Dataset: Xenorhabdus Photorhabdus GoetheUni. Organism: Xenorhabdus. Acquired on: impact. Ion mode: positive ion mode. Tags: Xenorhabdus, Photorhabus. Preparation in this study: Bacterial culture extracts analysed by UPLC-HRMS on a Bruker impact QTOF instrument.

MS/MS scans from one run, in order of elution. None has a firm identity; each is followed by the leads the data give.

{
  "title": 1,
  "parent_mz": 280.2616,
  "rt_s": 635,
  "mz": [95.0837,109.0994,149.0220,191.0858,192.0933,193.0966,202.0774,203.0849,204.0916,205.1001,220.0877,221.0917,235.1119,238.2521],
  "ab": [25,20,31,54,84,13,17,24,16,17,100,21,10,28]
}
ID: Precursor loses C2H2O to 238.2521. Ion formula probably C18H34NO+. Another ion of the same compound would help confirm this. Much of the strong signal is not assigned to this ion.

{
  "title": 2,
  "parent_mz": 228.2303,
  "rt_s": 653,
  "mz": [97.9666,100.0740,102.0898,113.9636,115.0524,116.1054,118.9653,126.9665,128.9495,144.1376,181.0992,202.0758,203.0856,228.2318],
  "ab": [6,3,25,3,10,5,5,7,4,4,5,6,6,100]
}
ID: Ion formula probably C14H30NO+. A better scan would help confirm this.

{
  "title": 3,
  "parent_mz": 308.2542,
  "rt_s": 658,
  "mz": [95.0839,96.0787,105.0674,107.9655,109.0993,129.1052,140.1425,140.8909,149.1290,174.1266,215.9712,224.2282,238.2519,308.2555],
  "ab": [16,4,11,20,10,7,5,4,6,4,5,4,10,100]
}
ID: Composition C17H35NNaO2+; not identified further. Another ion of the same compound would help confirm this.

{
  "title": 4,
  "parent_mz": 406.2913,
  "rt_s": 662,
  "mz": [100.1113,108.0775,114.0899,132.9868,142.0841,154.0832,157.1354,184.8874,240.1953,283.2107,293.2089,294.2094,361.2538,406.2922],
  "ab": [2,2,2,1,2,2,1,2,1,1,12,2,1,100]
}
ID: C22H41NNaO4+; most likely C22H41NO4 as [M+Na]+. No structure assigned. Class: Carboxylic acids and derivatives. Another ion of the same compound would help confirm this.

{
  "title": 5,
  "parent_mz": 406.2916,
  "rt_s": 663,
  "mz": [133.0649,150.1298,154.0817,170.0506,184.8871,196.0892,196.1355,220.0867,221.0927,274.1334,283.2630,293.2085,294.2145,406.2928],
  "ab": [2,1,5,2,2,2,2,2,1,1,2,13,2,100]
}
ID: C22H41NNaO4+; most likely C22H41NO4 as [M+Na]+. No structure assigned. Class: Carboxylic acids and derivatives. Another ion of the same compound would help confirm this.

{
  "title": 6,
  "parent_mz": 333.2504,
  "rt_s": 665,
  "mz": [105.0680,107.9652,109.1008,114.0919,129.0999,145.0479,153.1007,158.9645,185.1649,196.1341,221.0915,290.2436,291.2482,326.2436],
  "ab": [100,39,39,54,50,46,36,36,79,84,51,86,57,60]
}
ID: Precursor loses HNCO to 290.2436. By mass alone: 114.0919 C6H12NO+, 109.1008 C8H13+. Formula: undetermined. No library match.

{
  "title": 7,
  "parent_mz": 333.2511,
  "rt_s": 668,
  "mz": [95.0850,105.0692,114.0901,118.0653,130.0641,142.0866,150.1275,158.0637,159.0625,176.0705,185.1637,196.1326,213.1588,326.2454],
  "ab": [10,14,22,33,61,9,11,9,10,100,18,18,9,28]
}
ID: By mass alone: 150.1275 C10H16N+, 142.0866 C7H12NO2+. Tentative formulas, best first: C20H33N2O2+ (score 0.37, explains 68%). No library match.

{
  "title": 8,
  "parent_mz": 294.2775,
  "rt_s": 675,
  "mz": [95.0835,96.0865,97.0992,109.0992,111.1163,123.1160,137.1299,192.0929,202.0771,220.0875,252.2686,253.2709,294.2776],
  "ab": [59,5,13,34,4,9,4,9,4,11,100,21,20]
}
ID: Ion formula probably C19H36NO+. Another ion of the same compound would help confirm this.

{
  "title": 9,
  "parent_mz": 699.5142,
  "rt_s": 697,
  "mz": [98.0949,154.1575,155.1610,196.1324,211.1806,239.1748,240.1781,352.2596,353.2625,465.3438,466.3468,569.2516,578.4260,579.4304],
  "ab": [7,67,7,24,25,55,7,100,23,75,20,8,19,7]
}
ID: Peaks explained: 211.1806 C12H23N2O+, 196.1324 C11H18NO2+, 154.1575 C10H20N+, 98.0949 C6H12N+. C39H67N6O5+; most likely C39H66N6O5 as [M+H]+. No structure assigned. Class: Carboxylic acids and derivatives.

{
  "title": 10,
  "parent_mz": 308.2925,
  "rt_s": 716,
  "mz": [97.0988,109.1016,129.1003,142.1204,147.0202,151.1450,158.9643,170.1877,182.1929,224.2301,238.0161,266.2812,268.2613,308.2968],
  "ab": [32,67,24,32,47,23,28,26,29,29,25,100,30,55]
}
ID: Precursor loses C2H2O to 266.2812. By mass alone: 170.1877 C11H24N+, 109.1016 C8H13+, 97.0988 C7H13+. Formula: undetermined. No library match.

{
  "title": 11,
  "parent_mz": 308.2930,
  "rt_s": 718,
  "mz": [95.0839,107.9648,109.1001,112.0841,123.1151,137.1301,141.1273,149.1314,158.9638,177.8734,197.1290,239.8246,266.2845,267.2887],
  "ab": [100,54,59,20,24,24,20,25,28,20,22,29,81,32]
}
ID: Tentative formulas, best first: C20H38NO+ (score 0.56, explains 55%). If right, neutral C20H37NO, [M+H]+. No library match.

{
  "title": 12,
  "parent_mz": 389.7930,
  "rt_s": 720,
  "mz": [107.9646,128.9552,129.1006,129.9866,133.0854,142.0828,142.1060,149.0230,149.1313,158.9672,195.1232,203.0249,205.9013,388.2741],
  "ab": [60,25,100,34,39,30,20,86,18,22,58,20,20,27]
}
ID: Formula: undetermined. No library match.

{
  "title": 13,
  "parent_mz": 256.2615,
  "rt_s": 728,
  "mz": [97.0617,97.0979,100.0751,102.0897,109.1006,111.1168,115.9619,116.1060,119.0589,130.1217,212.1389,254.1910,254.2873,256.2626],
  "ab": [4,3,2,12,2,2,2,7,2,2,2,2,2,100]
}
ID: Ion formula probably C16H34NO+.
Chance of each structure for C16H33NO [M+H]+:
- N,N-dimethyltetradecanamide, CCCCCCCCCCCCCC(=O)N(C)C: 18%
- none of these: 82%

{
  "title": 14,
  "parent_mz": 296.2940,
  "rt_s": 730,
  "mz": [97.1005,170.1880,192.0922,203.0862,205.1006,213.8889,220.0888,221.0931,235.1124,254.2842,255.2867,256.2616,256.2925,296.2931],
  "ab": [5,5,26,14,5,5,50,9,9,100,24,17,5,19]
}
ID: Precursor loses C2H2O to 254.2842. Peaks explained: 256.2616 C16H34NO+, 254.2842 C17H36N+. C19H38NO+; most likely C19H37NO as [M+H]+. No structure assigned.
Chance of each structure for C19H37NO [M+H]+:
- CCCCCCCCC=CCCCCCCCNC(C)=O (in silico): 17%
- none of these: 83%

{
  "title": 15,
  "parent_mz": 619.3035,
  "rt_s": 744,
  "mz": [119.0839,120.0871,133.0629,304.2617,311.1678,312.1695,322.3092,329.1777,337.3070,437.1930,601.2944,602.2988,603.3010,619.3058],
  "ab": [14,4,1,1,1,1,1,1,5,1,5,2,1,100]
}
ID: Precursor loses H2O to 601.2944. Tentative formulas, best first: C28H47N2O13+ (score 0.17, explains 97%). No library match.

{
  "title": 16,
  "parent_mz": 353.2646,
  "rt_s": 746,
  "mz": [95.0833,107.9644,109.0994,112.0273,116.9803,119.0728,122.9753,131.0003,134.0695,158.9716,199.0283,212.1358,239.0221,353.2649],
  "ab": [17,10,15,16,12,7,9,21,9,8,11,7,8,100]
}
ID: Composition C19H38NaO4+; not identified further. Another ion of the same compound would help confirm this.

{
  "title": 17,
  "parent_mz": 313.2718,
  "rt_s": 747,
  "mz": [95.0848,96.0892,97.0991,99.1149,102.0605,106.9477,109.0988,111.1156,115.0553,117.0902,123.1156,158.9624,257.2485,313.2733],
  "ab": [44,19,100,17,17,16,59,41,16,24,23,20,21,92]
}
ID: Ion formula probably C19H37O3+.

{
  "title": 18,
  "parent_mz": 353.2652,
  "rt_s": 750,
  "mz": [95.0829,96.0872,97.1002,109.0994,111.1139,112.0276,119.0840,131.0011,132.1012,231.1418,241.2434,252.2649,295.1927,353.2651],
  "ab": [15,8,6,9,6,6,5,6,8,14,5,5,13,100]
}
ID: Composition C19H38NaO4+; not identified further. Another ion of the same compound would help confirm this.

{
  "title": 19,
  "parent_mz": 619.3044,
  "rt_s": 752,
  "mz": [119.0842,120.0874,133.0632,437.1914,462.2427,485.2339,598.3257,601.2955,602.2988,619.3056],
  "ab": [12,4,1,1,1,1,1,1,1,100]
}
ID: Precursor loses H2O to 601.2955. Tentative formulas, best first: C28H47N2O13+ (score 0.16, explains 92%). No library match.

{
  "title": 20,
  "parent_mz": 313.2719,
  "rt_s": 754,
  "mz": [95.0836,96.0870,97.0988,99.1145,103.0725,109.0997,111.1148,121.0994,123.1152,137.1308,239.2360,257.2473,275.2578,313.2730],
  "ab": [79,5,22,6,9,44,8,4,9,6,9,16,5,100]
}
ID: Fragment formulas: 109.0997 C8H13+, 95.0836 C7H11+. Likely the lipid MG 16:0 (C19H38O4, [M+H-H2O]+).

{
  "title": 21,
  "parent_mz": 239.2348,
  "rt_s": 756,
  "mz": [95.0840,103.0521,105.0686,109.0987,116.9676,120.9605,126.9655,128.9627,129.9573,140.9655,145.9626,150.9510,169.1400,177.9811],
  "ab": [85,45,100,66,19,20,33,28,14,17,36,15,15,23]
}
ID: Ion formula probably C16H31O+. Much of the strong signal is not assigned to this ion.

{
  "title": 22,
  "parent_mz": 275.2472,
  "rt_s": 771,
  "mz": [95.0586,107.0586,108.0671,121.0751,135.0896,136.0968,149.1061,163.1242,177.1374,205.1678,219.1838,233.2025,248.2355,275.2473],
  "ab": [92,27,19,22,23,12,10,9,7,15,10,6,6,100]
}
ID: Precursor loses C4H8 to 219.1838. Ion formula probably C18H31N2+. A better scan would help confirm this.

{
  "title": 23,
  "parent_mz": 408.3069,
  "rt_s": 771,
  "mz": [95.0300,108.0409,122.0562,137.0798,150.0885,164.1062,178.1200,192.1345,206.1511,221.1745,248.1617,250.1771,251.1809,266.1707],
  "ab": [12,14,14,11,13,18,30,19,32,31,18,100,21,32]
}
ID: Tentative formulas, best first: C24H42NO4+ (score 0.40, explains 84%). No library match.

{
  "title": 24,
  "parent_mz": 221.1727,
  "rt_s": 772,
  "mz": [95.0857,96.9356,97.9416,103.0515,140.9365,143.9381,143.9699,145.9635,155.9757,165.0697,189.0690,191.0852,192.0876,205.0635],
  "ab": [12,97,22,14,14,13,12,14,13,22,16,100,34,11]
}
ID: Formula: undetermined. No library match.

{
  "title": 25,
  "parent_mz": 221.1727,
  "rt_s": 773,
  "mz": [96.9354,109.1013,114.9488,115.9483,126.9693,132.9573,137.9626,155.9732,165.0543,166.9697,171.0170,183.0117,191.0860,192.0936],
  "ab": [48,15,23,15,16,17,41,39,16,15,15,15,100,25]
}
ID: Formula: undetermined. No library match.

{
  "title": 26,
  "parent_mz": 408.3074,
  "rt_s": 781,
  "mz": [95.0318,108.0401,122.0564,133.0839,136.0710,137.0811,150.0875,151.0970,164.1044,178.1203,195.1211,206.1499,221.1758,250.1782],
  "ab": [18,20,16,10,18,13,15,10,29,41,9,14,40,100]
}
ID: Tentative formulas, best first: C24H42NO4+ (score 0.54, explains 93%). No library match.

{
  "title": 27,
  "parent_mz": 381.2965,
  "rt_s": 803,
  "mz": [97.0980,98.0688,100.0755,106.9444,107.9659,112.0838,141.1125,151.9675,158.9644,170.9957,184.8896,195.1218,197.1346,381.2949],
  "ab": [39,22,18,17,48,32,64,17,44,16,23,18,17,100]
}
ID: Ion formula probably C21H42NaO4+. Another ion of the same compound would help confirm this. Much of the strong signal is not assigned to this ion.

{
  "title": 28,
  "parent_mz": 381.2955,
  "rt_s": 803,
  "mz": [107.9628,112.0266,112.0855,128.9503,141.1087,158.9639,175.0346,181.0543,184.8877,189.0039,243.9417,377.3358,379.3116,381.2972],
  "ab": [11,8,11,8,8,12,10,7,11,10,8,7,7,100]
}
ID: Ion formula probably C21H42NaO4+. Another ion of the same compound would help confirm this.

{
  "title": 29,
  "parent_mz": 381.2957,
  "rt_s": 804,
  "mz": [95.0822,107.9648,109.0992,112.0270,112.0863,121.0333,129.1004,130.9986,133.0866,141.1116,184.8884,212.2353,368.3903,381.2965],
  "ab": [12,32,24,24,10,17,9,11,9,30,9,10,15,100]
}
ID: Formula: undetermined. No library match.
